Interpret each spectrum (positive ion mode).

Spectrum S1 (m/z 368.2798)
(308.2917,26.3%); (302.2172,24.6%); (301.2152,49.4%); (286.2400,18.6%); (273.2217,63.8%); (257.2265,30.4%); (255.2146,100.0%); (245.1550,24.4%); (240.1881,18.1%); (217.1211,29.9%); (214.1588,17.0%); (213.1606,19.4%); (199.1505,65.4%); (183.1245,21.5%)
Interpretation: Best ion formula, uncertain: C21H38NO4+. Much of the strong signal is not assigned to this ion. tR 6.7 min.

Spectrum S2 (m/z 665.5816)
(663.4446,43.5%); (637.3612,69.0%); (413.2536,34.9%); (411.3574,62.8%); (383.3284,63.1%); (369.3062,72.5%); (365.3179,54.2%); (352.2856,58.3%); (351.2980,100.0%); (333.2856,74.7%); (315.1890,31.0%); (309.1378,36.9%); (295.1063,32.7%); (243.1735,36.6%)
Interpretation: Composition C40H77N2O5+; not identified further. A better scan would help confirm this. tR 7.3 min.

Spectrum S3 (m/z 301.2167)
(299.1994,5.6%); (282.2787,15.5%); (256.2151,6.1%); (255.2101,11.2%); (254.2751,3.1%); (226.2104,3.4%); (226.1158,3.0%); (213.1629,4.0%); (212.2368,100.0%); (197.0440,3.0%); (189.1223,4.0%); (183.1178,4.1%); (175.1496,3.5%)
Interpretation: Best ion formula, uncertain: C20H29O2+. A better scan would help confirm this. Much of the strong signal is not assigned to this ion. tR 6.5 min.

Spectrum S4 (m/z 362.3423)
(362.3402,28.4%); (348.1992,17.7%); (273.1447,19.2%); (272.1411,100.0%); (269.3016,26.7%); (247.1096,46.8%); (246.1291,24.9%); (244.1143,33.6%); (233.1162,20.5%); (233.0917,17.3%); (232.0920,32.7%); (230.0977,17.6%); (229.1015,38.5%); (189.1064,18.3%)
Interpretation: Best ion formula, uncertain: C24H44NO+. A better scan would help confirm this. Much of the strong signal is not assigned to this ion. tR 7.6 min.

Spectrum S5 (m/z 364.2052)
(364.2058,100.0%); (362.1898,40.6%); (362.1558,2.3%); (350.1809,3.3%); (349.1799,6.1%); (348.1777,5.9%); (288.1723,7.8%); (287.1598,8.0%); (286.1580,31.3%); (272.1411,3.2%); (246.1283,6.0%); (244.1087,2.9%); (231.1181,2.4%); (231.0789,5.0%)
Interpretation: Best ion formula, uncertain: C27H26N+. tR 7.0 min.

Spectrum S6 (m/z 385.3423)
(311.3088,15.3%); (310.3102,35.2%) (C20H40NO+ (C2H5NO2 lost)); (294.2857,5.7%); (293.3007,9.3%); (292.2986,30.6%) (C20H38N+ (C2H7NO3 lost)); (282.3165,10.0%) (C19H40N+); (275.2734,5.3%) (C20H35+); (269.3034,17.9%); (268.2999,100.0%) (C18H38N+)
Interpretation: C22H45N2O3+; most likely C22H44N2O3 as [M+H]+. No structure assigned. tR 7.2 min.

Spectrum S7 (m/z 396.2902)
(394.3510,5.2%); (269.1887,17.2%) (C19H25O+); (245.1347,3.3%); (245.1020,5.8%); (231.1201,3.1%); (228.1387,3.3%); (227.1432,15.1%) (C16H19O+); (214.1344,4.5%); (213.1618,3.1%); (213.1266,26.9%) (C15H17O+); (199.1183,6.2%); (188.1169,10.5%); (187.1114,100.0%) (C13H15O+)
Interpretation: Best ion formula, uncertain: C26H38NO2+. A better scan would help confirm this. tR 7.3 min.

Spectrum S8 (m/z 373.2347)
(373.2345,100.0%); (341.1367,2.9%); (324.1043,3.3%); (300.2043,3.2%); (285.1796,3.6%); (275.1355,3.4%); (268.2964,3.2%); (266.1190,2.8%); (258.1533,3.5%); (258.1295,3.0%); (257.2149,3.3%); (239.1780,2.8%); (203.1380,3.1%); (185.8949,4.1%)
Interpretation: Best ion formula, uncertain: C21H34NaO4+. tR 6.8 min.

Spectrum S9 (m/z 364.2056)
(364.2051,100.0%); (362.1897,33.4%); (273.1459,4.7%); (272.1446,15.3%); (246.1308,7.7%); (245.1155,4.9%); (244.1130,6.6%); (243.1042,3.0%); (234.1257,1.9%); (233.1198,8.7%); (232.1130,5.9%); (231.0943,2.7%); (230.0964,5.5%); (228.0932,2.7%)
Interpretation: Best ion formula, uncertain: C27H26N+. A better scan would help confirm this. tR 7.1 min.

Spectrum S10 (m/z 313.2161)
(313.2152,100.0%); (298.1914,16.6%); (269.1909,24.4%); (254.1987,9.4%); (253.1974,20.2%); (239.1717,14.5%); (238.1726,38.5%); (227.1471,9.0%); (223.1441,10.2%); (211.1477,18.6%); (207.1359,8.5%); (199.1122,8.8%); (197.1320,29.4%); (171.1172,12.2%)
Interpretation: Composition C21H29O2+; not identified further. tR 6.5 min.

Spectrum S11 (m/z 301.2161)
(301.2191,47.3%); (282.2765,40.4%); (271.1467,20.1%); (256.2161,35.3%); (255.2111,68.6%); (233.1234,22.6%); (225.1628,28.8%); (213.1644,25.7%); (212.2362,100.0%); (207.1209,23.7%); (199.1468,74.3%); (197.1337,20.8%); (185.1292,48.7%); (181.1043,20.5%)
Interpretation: Best ion formula, uncertain: C20H29O2+. Much of the strong signal is not assigned to this ion. tR 6.6 min.

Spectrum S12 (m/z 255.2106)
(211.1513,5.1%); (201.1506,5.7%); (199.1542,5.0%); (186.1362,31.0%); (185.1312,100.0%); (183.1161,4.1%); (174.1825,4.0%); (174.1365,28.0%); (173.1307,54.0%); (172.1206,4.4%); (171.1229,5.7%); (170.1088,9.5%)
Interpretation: Best ion formula, uncertain: C19H27+. May be an in-source fragment. Much of the strong signal is not assigned to this ion. tR 7.2 min.

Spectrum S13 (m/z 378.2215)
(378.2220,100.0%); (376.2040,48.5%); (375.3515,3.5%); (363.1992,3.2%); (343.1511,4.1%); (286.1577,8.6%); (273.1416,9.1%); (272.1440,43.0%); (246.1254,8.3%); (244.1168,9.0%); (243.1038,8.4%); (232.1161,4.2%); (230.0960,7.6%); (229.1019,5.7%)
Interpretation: C28H28N+; most likely C28H27N as [M+H]+. No structure assigned. tR 7.3 min.

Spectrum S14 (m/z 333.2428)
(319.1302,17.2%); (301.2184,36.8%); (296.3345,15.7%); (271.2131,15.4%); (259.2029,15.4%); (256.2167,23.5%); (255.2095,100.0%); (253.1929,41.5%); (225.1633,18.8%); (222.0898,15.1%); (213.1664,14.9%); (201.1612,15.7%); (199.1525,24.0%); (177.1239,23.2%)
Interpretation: Best ion formula, uncertain: C21H33O3+. Much of the strong signal is not assigned to this ion. tR 6.7 min.

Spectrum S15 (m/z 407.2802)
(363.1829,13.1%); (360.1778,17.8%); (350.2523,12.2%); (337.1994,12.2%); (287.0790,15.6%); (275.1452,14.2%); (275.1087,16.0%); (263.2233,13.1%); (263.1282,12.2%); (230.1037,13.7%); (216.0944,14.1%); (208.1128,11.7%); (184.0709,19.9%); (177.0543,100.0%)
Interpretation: Ranked ion formulas (unconfirmed): C24H39O5+ 0.08. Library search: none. tR 7.3 min.

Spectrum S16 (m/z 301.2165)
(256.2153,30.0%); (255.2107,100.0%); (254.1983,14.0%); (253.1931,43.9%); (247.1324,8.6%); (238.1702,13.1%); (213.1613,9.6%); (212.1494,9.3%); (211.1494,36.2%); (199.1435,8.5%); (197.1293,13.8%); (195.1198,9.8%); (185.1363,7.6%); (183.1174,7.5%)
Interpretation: Best ion formula, uncertain: C20H29O2+. tR 6.8 min.

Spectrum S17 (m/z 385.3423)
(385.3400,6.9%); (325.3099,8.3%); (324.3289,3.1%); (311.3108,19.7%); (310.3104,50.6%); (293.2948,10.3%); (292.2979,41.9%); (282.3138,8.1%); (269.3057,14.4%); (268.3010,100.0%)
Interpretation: Best ion formula, uncertain: C22H45N2O3+. A better scan would help confirm this. tR 7.2 min.

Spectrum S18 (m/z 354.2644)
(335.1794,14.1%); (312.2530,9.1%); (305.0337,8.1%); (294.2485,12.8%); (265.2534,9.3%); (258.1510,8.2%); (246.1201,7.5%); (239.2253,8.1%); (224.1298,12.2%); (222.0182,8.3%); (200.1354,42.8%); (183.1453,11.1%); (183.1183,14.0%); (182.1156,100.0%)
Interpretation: Best ion formula, uncertain: C20H36NO4+. Much of the strong signal is not assigned to this ion. tR 6.6 min.

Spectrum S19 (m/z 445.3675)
(445.3692,38.2%) (C29H49O3+ precursor); (427.3569,80.4%) (C29H47O2+ (H2O lost)); (409.3461,30.9%) (C29H45O+ (2 H2O lost)); (315.2266,22.9%); (311.2361,19.5%); (301.2178,19.1%); (288.1989,19.0%); (287.2010,100.0%) (C19H27O2+); (273.1851,30.7%) (C18H25O2+); (270.1939,19.2%); (269.1880,51.2%); (251.1792,22.1%); (191.1066,59.6%) (C12H15O2+); (173.0978,20.8%)
Interpretation: Best ion formula, uncertain: C29H49O3+. A better scan would help confirm this. tR 7.2 min.
Possible structures for C29H48O3 [M+H]+ (probability): 23-methylergosta-7, 22-diene-3beta, 5alpha, 6beta-triol, CC(=CC(C)C1CCC2C3=CC(O)C4(O)CC(O)CCC4(C)C3CCC21C)C(C)C(C)C, p=6%; Schleicherastatin 5, CCC(CC(O)C(C)C1CCC2C3C(=O)C=C4CC(O)CCC4(C)C3CCC12C)C(C)C, p=4%; 24-ethylcholesta-7,22E-diene-3beta,5alpha,6beta-triol, CCC(C=CC(C)C1CCC2C3=CC(O)C4(O)CC(O)CCC4(C)C3CCC21C)C(C)C, p=3%; none of these, p=87%

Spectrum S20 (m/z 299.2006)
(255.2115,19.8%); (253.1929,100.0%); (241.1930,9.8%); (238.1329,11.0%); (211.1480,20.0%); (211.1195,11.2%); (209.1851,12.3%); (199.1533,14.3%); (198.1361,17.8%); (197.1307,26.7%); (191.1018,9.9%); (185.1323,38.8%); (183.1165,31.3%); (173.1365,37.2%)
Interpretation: Composition C20H27O2+; not identified further. tR 7.2 min.

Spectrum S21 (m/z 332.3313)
(332.3304,69.2%) (C23H42N+ precursor); (252.1406,3.8%); (241.2705,18.7%); (240.2688,100.0%) (C16H34N+ (C7H8 lost))
Interpretation: [M]+ of C23H42N; a weak lead is Benzyl-dimethyl-tetradecylammonium, CCCCCCCCCCCCCC[N+](C)(C)Cc1ccccc1 or something close to it. Class: Benzene and substituted derivatives. A better scan would help confirm this. tR 7.1 min.
Possible structures for C23H42N [M]+ (probability): Benzyl-dimethyl-tetradecylammonium, CCCCCCCCCCCCCC[N+](C)(C)Cc1ccccc1, p=60%; none of these, p=40%

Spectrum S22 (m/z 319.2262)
(319.2251,37.7%) (C20H31O3+ precursor); (301.2166,13.2%) (C20H29O2+ (H2O lost)); (274.2249,11.5%); (273.2210,45.8%) (C19H29O+ (CH2O2 lost)); (256.2151,22.7%); (255.2105,100.0%) (C19H27+ (CH2O2 + H2O lost)); (241.1891,10.3%); (229.1983,13.4%); (217.1593,30.6%) (C15H21O+); (199.1508,28.8%); (195.1018,8.4%) (C11H15O3+); (191.1467,11.4%); (189.1307,8.7%); (185.1325,8.1%) (C14H17+)
Interpretation: C20H31O3+; most likely C20H30O3 as [M+H]+. No structure assigned. A better scan would help confirm this. tR 6.6 min.

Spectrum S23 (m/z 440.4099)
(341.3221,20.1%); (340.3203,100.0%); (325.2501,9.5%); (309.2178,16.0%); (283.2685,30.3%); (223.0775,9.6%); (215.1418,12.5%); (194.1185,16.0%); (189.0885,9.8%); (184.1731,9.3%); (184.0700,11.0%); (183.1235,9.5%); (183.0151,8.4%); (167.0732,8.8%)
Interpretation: Best ion formula, uncertain: C27H54NO3+. tR 7.4 min.

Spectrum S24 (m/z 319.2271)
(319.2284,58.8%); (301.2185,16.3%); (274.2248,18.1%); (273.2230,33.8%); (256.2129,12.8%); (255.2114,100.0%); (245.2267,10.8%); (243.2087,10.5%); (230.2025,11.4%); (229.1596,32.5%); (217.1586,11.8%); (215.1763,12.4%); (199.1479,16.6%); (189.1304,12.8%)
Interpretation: Losses from the precursor: CH2O2 + H2O to 255.2114, C2H2O3 to 245.2267. No formula scored well. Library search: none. tR 6.5 min.

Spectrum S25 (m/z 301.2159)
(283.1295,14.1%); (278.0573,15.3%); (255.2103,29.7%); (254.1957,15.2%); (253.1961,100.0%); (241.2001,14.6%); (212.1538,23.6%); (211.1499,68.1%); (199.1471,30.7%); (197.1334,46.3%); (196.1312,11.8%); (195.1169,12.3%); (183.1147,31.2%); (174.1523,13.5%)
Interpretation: Composition C20H29O2+; not identified further. tR 7.2 min.

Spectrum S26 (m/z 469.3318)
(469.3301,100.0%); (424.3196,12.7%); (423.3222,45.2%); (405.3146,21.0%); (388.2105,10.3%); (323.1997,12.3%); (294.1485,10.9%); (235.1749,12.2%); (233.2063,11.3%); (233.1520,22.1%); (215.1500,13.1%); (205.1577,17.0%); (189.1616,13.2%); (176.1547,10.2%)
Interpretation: Best ion formula, uncertain: C30H45O4+. tR 7.1 min.

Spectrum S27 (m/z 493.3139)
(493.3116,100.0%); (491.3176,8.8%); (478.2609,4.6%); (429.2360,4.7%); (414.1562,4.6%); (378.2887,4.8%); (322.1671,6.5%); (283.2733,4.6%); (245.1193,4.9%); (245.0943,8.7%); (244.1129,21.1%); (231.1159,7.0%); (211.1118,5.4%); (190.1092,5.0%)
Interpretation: Best ion formula, uncertain: C26H46NaO7+. Another ion of the same compound would help confirm this. tR 6.8 min.

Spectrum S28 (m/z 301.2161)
(255.2092,48.8%); (253.1988,9.1%); (225.1655,9.4%); (222.1413,6.4%); (214.1646,8.0%); (213.1643,37.3%) (C16H21+ (C4H8O2 lost)); (212.1521,8.8%); (200.1501,12.2%); (199.1480,19.9%) (C15H19+); (187.1499,10.0%); (185.1326,100.0%) (C14H17+); (183.1188,10.5%); (174.1368,24.0%); (173.1321,55.1%) (C13H17+)
Interpretation: Composition C20H29O2+; not identified further. A better scan would help confirm this. tR 7.2 min.
Possible structures for C20H28O2 [M+H]+ (probability): dehydroabietic acid, CC(C)c1ccc2c(c1)CCC1C(C)(C(=O)O)CCCC21C, p=9%; CC(C)c1ccc2c(c1)CCC1C(C)(OC=O)CCCC21C, p=5%; C=C1CC2C1CC=C1C2CCC2C(C)(C(=O)O)CCCC12C, p=3%; none of these, p=83%

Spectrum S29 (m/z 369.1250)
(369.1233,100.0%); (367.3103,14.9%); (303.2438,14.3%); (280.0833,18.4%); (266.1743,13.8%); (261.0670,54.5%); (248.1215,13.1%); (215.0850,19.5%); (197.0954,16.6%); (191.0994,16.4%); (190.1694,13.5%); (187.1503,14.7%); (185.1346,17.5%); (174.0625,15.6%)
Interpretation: Composition C21H22O4P+; not identified further. A better scan would help confirm this. tR 7.4 min.

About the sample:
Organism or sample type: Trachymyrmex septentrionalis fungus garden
Acquired on: maXis
Method: C18 reversed phase, ESI, maXis Q-TOF
Material: fungus garden
Extract: dichloromethane/methanol
Study: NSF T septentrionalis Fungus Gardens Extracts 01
